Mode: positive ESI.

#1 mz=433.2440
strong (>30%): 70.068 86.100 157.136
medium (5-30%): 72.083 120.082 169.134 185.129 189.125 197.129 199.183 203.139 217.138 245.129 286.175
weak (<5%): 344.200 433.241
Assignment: By mass alone: 157.136 C8H17N2O+, 120.082 C8H10N+, 72.083 C4H10N+. Possible markers: 120.082 (phenylalanine immonium). Retention 0.8 min.

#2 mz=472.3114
strong (>30%): 70.068 72.083 [C4H10N+] 86.096 [C5H12N+] 120.084 134.084 169.133 171.118 [C13H15+] 192.064 [C5H10N3O5+] 197.131 [C10H17N2O2+] 217.132 [C8H17N4O3+] 245.131 [C14H17N2O2+] 270.185 [C13H24N3O3+] 284.200 [C14H26N3O3+] 286.179 [C13H24N3O4+]
medium (5-30%): 56.052 89.064 116.071 [C5H10NO2+] 136.077 [C8H10NO+] 137.062 [C8H9O2+] 143.117 179.070 185.167 [C10H21N2O+] 189.121 196.097 203.139 204.063 [C6H10N3O5+] 213.156 222.075 [C6H12N3O6+] 225.162 [C12H21N2O2+] 239.177 [C13H23N2O2+] 262.086 302.206 339.130 344.189 355.271 [C18H35N4O3+] 433.236
Assignment: Best ion formula, uncertain: C22H42N5O6+. The call may need more than this one scan. Estimated probability 0.80. Retention 0.8 min.

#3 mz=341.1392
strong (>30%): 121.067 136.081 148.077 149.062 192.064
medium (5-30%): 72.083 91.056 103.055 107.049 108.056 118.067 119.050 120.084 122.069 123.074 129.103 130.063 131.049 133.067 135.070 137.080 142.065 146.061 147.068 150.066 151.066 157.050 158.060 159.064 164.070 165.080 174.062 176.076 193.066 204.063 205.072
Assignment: Ion C19H19N2O4+, likely [M+H]+ of C19H18N2O4; structure open. What was isolated is the M+2 isotope of that ion. Estimated probability 0.82. Retention 0.8 min.

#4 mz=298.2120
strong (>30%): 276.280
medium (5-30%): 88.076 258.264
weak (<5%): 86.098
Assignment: Best ion formula, uncertain: C15H33KNO2+. Another ion of the same compound would help confirm this. Some main peaks are unassigned, so the spectrum may be mixed. Retention 0.8 min.

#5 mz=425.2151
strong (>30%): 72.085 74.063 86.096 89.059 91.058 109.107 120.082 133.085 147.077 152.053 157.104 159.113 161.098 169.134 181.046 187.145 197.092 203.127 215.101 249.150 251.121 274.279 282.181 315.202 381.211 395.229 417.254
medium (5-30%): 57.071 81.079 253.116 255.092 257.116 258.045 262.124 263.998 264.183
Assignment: Ion formula C18H34KN4O5+; adduct and structure open. Another ion of the same compound would help confirm this. Retention 0.8 min.

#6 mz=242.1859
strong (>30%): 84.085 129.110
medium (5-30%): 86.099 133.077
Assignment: Best ion formula, uncertain: C12H24N3O2+. Some main peaks are unassigned, so the spectrum may be mixed. Retention 0.9 min.

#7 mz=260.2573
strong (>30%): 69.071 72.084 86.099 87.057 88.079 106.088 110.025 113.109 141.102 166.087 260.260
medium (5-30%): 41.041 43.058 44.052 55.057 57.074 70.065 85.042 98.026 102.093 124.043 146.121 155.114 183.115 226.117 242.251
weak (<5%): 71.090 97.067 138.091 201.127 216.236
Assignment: Ion formula C15H34NO2+; adduct and structure open. Some main peaks are unassigned, so the spectrum may be mixed. Retention 0.9 min.

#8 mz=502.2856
strong (>30%): 86.099 [C5H12N+] 201.088 [C8H13N2O4+] 286.175 [C8H24N5O6+] 314.169 [C9H24N5O7+]
medium (5-30%): 72.083 [C4H10N+] 183.081 [C13H11O+] 189.123 213.158
weak (<5%): 185.167 [C10H21N2O+] 413.238
Assignment: Best ion formula, uncertain: C22H40N5O8+. The call may need more than this one scan. Estimated probability 0.70. Retention 0.9 min.

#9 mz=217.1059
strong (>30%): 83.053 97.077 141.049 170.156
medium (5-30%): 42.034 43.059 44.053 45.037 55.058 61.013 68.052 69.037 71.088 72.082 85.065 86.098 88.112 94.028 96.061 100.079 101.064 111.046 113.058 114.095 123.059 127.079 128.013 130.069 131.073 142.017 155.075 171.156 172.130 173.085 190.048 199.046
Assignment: Best ion formula, uncertain: C10H17O5+. The call may need more than this one scan. Some main peaks are unassigned, so the spectrum may be mixed. Retention 0.9 min.

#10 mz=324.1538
strong (>30%): 120.082 [C8H10N+] 207.110
medium (5-30%): 59.051 [C3H7O+] 60.047 87.058 110.059 144.079 162.093 [C10H12NO+] 180.140 [C11H18NO+]
weak (<5%): 151.118 177.084
Assignment: [M+H]+ of C15H21N3O5; a weak lead is Phe-Ser-Ala, CC(NC(=O)C(CO)NC(=O)C(N)Cc1ccccc1)C(=O)O or something close to it. Estimated probability 0.67. Retention 0.9 min.
Structure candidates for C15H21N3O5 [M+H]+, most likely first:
  Phe-Ser-Ala, CC(NC(=O)C(CO)NC(=O)C(N)Cc1ccccc1)C(=O)O (67%)
  not listed (33%)

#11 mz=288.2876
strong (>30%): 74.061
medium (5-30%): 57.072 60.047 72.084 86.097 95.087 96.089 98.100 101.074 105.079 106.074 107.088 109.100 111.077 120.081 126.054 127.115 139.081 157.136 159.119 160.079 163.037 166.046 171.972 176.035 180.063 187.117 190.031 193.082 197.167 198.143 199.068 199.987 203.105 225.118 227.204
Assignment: Formula candidates: C17H38NO2+, score 0.28. By mass alone: 86.097 C5H12N+, 74.061 C3H8NO+. Possible markers: 86.097 (leucine or isoleucine immonium). Retention 0.9 min.

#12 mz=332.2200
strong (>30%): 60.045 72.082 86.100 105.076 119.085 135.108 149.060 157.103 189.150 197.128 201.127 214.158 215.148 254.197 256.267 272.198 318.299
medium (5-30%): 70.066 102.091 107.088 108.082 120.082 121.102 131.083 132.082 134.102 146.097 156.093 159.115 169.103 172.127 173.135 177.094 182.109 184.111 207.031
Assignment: By mass alone: 173.135 C13H17+, 157.103 C12H13+, 132.082 C9H10N+, 121.102 C9H13+, 120.082 C8H10N+, 108.082 C7H10N+, 107.088 C8H11+, 72.082 C4H10N+, 70.066 C4H8N+, 60.045 C2H6NO+. Possible markers: 120.082 (phenylalanine immonium), 70.066 (proline immonium). Retention 0.9 min.

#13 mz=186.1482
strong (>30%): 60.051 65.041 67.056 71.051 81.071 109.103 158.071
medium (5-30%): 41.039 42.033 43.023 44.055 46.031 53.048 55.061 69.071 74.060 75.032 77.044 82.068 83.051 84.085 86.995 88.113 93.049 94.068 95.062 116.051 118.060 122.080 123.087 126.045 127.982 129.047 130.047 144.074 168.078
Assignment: Best ion formula, uncertain: C10H20NO2+. Some main peaks are unassigned, so the spectrum may be mixed. Retention 0.9 min.

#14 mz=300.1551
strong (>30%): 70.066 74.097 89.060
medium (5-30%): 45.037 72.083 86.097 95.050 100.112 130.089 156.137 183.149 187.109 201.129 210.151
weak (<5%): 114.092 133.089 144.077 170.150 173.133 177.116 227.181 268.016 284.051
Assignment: Formula candidates: C13H22N3O5+, score 0.15. By mass alone: 130.089 C6H12NO2+, 100.112 C6H14N+, 89.060 C4H9O2+, 86.097 C5H12N+, 74.097 C4H12N+, 72.083 C4H10N+, 70.066 C4H8N+. Possible markers: 89.060 (polyethylene glycol unit), 70.066 (proline immonium). Retention 1.0 min.

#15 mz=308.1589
strong (>30%): 120.082 [C8H10N+] 144.066 [C6H10NO3+]
medium (5-30%): 84.047 101.059 161.098 [C11H13O+] 230.250 272.152
Assignment: Ion C15H22N3O4+, likely [M+H]+ of C15H21N3O4; structure open. Likely class: Carboxylic acids and derivatives. Estimated probability 0.82. Retention 1.0 min.
Structure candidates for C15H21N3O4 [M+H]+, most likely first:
  COC(=O)C(CCC(N)=O)NC(=O)C(N)Cc1ccccc1 (in silico) (15%)
  not listed (85%)

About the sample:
Species: Haliotis discus hannai
Acquired on: ABI Sciex 5600 TripleTOF
Sample metadata: treatment: 31 °C acute heat for 3 hours; method: positive ion mode, HILIC; material: hepatopancreas; acclimation: 30 °C for 62 days; chromatography: HILIC; Acquity UPLC BEH Amide (100 x 2.1mm, 1.7µm); heat exposure: group H exposure to 31°C for 3hours
Project: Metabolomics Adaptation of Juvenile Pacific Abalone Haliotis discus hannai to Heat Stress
